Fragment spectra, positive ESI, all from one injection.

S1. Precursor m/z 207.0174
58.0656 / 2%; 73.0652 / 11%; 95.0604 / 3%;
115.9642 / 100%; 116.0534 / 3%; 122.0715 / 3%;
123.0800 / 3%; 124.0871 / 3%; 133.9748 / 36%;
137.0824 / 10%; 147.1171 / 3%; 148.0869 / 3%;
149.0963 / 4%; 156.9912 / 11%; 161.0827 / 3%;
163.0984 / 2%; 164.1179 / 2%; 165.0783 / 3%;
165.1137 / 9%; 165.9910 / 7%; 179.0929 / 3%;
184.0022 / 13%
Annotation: Reads as inorganic or metal-containing ion. This scan alone may not settle the call. It comes off at 421 s.

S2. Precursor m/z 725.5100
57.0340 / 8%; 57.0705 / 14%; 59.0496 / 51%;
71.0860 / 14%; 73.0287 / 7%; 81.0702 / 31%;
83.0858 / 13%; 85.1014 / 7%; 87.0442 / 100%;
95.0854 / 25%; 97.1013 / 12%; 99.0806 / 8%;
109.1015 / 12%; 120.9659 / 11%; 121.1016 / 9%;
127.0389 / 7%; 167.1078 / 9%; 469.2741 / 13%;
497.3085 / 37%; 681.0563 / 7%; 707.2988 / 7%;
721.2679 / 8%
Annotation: Tentative composition C39H75NaO8P+. This ion alone may not settle the call. It comes off at 428 s.
Peak formulas, by exact mass: 57.0340: C3H5O+ | 57.0705: C4H9+ | 59.0496: C3H7O+ | 71.0860: C5H11+ | 73.0287: C3H5O2+ | 81.0702: C6H9+ | 83.0858: C6H11+ | 85.1014: C6H13+ | 87.0442: C4H7O2+ | 95.0854: C7H11+ | 97.1013: C7H13+ | 99.0806: C6H11O+ | 109.1015: C8H13+ | 127.0389: C6H7O3+ | 167.1078: C10H15O2+

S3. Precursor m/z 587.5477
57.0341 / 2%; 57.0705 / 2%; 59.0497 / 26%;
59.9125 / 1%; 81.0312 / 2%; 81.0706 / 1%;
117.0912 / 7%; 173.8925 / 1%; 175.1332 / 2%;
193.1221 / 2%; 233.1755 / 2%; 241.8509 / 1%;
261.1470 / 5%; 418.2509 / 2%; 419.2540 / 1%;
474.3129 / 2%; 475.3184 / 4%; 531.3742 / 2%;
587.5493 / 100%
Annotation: Tentative composition C36H72N2NaO2+. This ion alone may not settle the call. It comes off at 425 s.
Peak formulas, by exact mass: 57.0341: C3H5O+ | 57.0705: C4H9+ | 59.0497: C3H7O+ | 81.0312: C3H6NaO+ | 81.0706: C6H9+ | 117.0912: C6H13O2+ | 193.1221: C12H17O2+ | 587.5493: C36H72N2NaO2+ precursor

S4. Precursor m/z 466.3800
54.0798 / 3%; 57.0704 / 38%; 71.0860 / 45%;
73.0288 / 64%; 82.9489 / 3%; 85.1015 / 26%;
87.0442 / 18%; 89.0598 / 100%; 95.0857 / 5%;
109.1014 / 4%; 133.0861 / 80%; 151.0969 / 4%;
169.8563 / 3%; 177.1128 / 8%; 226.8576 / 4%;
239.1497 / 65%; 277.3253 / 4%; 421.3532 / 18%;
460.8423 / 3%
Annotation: By mass alone: 89.0598 C4H9O2+, 87.0442 C4H7O2+, 85.1015 C6H13+, 73.0288 C3H5O2+, 71.0860 C5H11+, 57.0704 C4H9+. It comes off at 419 s.

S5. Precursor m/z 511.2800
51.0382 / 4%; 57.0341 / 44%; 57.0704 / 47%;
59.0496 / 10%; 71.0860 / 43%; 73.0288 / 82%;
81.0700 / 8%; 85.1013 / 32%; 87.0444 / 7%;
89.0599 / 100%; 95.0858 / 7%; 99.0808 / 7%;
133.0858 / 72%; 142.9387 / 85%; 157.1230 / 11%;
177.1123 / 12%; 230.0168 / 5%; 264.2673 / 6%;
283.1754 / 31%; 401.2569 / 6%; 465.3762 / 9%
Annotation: By mass alone: 157.1230 C9H17O2+, 99.0808 C6H11O+, 95.0858 C7H11+, 89.0599 C4H9O2+, 87.0444 C4H7O2+, 85.1013 C6H13+, 81.0700 C6H9+, 73.0288 C3H5O2+, 71.0860 C5H11+, 59.0496 C3H7O+, 57.0704 C4H9+, 57.0341 C3H5O+. It comes off at 414 s.

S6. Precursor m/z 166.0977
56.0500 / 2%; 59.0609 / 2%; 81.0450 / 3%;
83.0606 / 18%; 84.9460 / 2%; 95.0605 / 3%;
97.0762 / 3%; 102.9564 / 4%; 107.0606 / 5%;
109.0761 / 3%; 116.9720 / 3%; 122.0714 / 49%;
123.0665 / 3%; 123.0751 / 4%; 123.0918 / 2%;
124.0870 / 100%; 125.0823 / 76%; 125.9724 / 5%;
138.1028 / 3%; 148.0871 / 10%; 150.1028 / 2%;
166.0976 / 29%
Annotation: Ion C8H12N3O+, likely [M+H]+ of C8H11N3O; structure open. It comes off at 422 s.
Peak formulas, by exact mass: 83.0606: C4H7N2+ (C4H5NO lost) | 107.0606: C6H7N2+ (C2H5NO lost) | 122.0714: C6H8N3+ (C2H4O lost) | 124.0870: C6H10N3+ (C2H2O lost) | 148.0871: C8H10N3+ (H2O lost) | 166.0976: C8H12N3O+ precursor
Chance of each structure for C8H11N3O [M+H]+: N-[(2-methylpyrimidin-4-yl)methyl]acetamide, CC(=O)NCc1ccnc(C)n1 0.05 | CC(=O)Cc1cnc(C)nc1N (in silico) 0.05 | Cc1ncc(CCC=O)c(N)n1 (in silico) 0.03 | other 0.87

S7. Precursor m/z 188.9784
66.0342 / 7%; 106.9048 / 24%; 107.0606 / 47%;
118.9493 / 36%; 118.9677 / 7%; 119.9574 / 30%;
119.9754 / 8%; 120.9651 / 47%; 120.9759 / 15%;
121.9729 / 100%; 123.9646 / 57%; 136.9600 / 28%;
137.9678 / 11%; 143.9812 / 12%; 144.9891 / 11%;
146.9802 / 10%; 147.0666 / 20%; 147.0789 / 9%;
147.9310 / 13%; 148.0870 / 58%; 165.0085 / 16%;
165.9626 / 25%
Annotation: Reads as inorganic or metal-containing ion. It comes off at 417 s.

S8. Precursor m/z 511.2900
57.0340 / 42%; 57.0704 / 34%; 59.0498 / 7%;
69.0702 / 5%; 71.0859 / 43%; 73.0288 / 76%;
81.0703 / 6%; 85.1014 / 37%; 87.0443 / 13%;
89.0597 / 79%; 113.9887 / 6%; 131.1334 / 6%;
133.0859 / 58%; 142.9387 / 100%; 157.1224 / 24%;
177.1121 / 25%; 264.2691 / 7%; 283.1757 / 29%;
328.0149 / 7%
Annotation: Tentative composition C27H43O9+. This spectrum alone may not be enough to confirm it. It comes off at 425 s.
Peak formulas, by exact mass: 57.0340: C3H5O+ | 57.0704: C4H9+ | 59.0498: C3H7O+ | 69.0702: C5H9+ | 71.0859: C5H11+ | 73.0288: C3H5O2+ | 81.0703: C6H9+ | 85.1014: C6H13+ | 87.0443: C4H7O2+ | 89.0597: C4H9O2+ | 157.1224: C9H17O2+ | 177.1121: C8H17O4+ | 283.1757: C12H27O7+

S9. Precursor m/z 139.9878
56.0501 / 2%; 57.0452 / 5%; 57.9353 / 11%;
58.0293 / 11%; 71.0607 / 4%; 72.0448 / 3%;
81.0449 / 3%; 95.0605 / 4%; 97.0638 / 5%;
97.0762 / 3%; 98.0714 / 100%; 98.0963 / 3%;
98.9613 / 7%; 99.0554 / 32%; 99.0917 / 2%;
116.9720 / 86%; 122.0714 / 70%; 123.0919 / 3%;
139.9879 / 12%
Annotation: Reads as inorganic or metal-containing ion. This scan alone may not settle the call. It comes off at 411 s.

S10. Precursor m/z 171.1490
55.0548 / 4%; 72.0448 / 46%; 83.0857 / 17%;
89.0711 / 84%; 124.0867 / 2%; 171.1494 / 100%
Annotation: Ion C9H19N2O+, likely [M+H]+ of C9H18N2O; structure open. It comes off at 423 s.
Peak formulas, by exact mass: 55.0548: C4H7+ (C5H12N2O lost) | 72.0448: C3H6NO+ (C6H13N lost) | 83.0857: C6H11+ (C3H8N2O lost) | 89.0711: C3H9N2O+ (C6H10 lost) | 171.1494: C9H19N2O+ precursor
Chance of each structure for C9H18N2O [M+H]+: 3-Cyclohexyl-1,1-dimethylurea, CN(C)C(=O)NC1CCCCC1 0.28 | other 0.72

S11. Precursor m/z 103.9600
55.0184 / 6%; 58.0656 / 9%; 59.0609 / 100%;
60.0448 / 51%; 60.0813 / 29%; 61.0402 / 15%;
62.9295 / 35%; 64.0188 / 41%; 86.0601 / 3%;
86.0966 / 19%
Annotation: No confident match or formula. It comes off at 414 s.

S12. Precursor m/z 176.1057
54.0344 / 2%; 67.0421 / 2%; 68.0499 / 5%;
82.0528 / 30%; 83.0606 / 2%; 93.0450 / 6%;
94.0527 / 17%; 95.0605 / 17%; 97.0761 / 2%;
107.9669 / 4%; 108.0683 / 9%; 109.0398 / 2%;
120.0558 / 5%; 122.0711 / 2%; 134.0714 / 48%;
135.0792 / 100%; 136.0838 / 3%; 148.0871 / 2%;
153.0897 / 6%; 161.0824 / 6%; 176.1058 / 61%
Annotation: By mass alone: 161.0824 C8H9N4+, 134.0714 C7H8N3+, 120.0558 C6H6N3+. It comes off at 429 s.

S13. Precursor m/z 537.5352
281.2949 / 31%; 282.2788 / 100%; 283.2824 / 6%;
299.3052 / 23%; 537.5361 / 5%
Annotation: Tentatively N-[2-(hexadecanoylamino)ethyl]hexadecanamide, CCCCCCCCCCCCCCCC(=O)NCCNC(=O)CCCCCCCCCCCCCCC or a related isomer (C34H68N2O2, [M+H]+). It comes off at 425 s.
Peak formulas, by exact mass: 281.2949: C18H37N2+ | 282.2788: C18H36NO+ | 299.3052: C18H39N2O+ | 537.5361: C34H69N2O2+ precursor
Chance of each structure for C34H68N2O2 [M+H]+: N-[2-(hexadecanoylamino)ethyl]hexadecanamide, CCCCCCCCCCCCCCCC(=O)NCCNC(=O)CCCCCCCCCCCCCCC 0.68 | other 0.32

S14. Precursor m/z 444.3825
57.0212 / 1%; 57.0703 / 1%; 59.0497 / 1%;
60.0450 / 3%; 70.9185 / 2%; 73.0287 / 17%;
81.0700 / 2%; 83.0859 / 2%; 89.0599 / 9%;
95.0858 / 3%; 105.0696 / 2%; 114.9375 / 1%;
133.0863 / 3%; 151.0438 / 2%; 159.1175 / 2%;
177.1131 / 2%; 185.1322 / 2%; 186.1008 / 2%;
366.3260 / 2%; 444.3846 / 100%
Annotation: By mass alone: 159.1175 C12H15+, 105.0696 C8H9+, 95.0858 C7H11+, 89.0599 C4H9O2+, 83.0859 C6H11+, 81.0700 C6H9+, 73.0287 C3H5O2+, 60.0450 C2H6NO+, 59.0497 C3H7O+, 57.0703 C4H9+. It comes off at 420 s.

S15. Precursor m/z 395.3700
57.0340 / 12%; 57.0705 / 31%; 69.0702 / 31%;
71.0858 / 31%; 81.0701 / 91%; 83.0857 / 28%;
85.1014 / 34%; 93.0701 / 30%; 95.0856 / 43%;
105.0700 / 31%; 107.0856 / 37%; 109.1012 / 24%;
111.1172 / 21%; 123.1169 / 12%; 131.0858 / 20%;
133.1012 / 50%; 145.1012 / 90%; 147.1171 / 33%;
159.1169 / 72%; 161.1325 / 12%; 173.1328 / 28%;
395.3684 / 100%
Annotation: Ion C29H47+, likely [M+H-2H2O]+ of C29H50O2; structure open. It comes off at 412 s.
Peak formulas, by exact mass: 57.0705: C4H9+ | 69.0702: C5H9+ | 71.0858: C5H11+ | 81.0701: C6H9+ | 83.0857: C6H11+ | 85.1014: C6H13+ | 93.0701: C7H9+ | 95.0856: C7H11+ | 105.0700: C8H9+ | 107.0856: C8H11+ | 109.1012: C8H13+ | 111.1172: C8H15+ | 123.1169: C9H15+ | 131.0858: C10H11+ | 145.1012: C11H13+ | 147.1171: C11H15+ | 159.1169: C12H15+ | 161.1325: C12H17+ | 173.1328: C13H17+ | 395.3684: C29H47+ precursor

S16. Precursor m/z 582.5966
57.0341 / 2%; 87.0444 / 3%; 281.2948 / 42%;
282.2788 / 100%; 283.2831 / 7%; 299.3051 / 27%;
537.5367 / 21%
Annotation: [M+NH4]+ of C36H72N2O2; probably N-[2-(hexadecanoylamino)ethyl]octadecanamide, CCCCCCCCCCCCCCCCCC(=O)NCCNC(=O)CCCCCCCCCCCCCCC or a near isomer. It comes off at 420 s.
Peak formulas, by exact mass: 281.2948: C18H37N2+ | 282.2788: C18H36NO+ | 299.3051: C18H39N2O+ | 537.5367: C34H69N2O2+ (C2H7N lost)
Chance of each structure for C36H72N2O2 [M+NH4]+: N-[2-(hexadecanoylamino)ethyl]octadecanamide, CCCCCCCCCCCCCCCCCC(=O)NCCNC(=O)CCCCCCCCCCCCCCC 0.71 | other 0.29

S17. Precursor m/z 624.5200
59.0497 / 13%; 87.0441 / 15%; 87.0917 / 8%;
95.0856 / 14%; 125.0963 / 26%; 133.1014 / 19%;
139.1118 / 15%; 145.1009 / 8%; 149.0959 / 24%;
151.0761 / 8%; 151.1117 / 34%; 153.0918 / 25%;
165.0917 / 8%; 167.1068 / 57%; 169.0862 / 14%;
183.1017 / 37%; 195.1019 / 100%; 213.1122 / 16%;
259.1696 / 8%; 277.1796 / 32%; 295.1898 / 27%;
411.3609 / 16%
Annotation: Tentative composition C37H70NO6+. It comes off at 420 s.
Peak formulas, by exact mass: 59.0497: C3H7O+ | 87.0441: C4H7O2+ | 95.0856: C7H11+ | 139.1118: C9H15O+ | 145.1009: C11H13+ | 149.0959: C10H13O+ | 151.0761: C9H11O2+ | 151.1117: C10H15O+ | 153.0918: C9H13O2+ | 165.0917: C10H13O2+ | 167.1068: C10H15O2+ | 169.0862: C9H13O3+ | 183.1017: C10H15O3+ | 195.1019: C11H15O3+ | 213.1122: C11H17O4+ | 259.1696: C17H23O2+ | 277.1796: C17H25O3+ | 295.1898: C17H27O4+

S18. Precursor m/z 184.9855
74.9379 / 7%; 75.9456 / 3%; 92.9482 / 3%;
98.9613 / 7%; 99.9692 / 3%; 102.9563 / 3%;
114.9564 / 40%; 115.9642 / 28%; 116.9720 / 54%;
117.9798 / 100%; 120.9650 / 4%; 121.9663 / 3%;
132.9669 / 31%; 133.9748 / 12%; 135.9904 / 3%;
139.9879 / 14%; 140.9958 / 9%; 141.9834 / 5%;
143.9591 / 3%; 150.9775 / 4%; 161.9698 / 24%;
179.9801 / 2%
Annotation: Reads as inorganic or metal-containing ion. It comes off at 411 s.

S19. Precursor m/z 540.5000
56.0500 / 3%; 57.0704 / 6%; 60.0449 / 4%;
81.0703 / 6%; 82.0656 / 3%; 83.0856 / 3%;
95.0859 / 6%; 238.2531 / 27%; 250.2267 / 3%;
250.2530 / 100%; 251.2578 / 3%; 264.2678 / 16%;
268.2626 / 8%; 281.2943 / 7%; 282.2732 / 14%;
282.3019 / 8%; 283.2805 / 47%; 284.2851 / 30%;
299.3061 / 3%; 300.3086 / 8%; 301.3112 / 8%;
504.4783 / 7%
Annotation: Tentative composition C33H66NO4+. This scan alone may not settle the call. It comes off at 418 s.
Peak formulas, by exact mass: 57.0704: C4H9+ | 81.0703: C6H9+ | 95.0859: C7H11+ | 238.2531: C16H32N+ | 250.2530: C17H32N+ | 264.2678: C18H34N+ | 268.2626: C17H34NO+ | 301.3112: C19H41O2+ | 504.4783: C33H62NO2+ (2 H2O lost)

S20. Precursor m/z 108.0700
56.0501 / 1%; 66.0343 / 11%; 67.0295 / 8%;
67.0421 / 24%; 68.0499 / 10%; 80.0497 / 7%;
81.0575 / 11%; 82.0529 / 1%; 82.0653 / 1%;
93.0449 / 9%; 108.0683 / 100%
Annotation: By mass alone: 93.0449 C5H5N2+, 80.0497 C5H6N+, 68.0499 C4H6N+, 67.0295 C3H3N2+, 66.0343 C4H4N+. It comes off at 409 s.

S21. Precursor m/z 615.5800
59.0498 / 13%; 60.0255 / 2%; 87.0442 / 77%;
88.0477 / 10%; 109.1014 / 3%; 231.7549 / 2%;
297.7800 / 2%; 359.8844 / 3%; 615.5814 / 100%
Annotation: Tentatively CCCCCCCCCCCCCCCCCC(=O)NCCNC(=O)CCCCCCCCCCCCCCCCC or a related isomer (C38H76N2O2, [M+Na]+). This ion alone may not settle the call. It comes off at 425 s.
Peak formulas, by exact mass: 59.0498: C3H7O+ | 87.0442: C4H7O2+ | 109.1014: C8H13+ | 615.5814: C38H76N2NaO2+ precursor

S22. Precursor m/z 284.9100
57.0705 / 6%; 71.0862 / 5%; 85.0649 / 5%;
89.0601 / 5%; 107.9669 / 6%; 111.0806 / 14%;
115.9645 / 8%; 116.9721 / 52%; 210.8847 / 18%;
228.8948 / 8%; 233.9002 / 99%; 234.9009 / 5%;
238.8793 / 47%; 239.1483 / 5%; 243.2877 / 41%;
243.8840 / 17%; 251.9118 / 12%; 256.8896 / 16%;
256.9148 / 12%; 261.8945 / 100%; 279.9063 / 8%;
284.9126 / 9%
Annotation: Reads as inorganic or metal-containing ion. It comes off at 427 s.

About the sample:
Sample origin: Homo sapiens
Mass spectrometer: Q Exactive
Method: C18 positive ESI, Q Exactive
Material: vagina
Extract: ethanol-water (9:1)
Clinical group: healthy
Study: Amerindians UrbanizationGradient
Tags: feces, urine, skin, urban
